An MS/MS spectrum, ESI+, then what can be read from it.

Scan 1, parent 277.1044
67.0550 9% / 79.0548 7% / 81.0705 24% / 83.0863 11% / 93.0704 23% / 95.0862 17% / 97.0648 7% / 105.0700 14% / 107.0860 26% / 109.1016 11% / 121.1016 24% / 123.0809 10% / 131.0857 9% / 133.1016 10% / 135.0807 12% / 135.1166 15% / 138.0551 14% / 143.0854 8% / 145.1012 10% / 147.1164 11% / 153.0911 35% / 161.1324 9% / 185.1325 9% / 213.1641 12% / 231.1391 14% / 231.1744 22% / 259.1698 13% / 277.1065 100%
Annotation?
Ion formula probably C13H18NaO5+. Elutes at 4.1 min.
Peaks:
  67.0550 C5H7+
  79.0548 C6H7+
  81.0705 C6H9+
  83.0863 C6H11+
  93.0704 C7H9+
  95.0862 C7H11+
  97.0648 C6H9O+
  105.0700 C8H9+
  107.0860 C8H11+
  109.1016 C8H13+
  121.1016 C9H13+
  123.0809 C8H11O+
  131.0857 C10H11+
  133.1016 C10H13+
  135.0807 C9H11O+
  135.1166 C10H15+
  143.0854 C11H11+
  145.1012 C11H13+
  147.1164 C11H15+
  153.0911 C9H13O2+
  277.1065 precursor

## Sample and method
Organism: Rattus norvegicus
MS platform: Q Exactive
Preparation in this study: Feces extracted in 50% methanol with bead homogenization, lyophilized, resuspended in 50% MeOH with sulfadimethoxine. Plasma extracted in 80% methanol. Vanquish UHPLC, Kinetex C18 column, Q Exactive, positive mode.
Sample metadata: treatment: control diet; strain: Sprague Dawley; material: feces; extract: methanol-water methanol-water (1:1); method: C18 reverse phase, positive mode, Q Exactive; latitude and longitude as deposited: 42.06 N, 87.67 W; time: time point 2
Title: ONR Primary - Stool and Plasma
Accession: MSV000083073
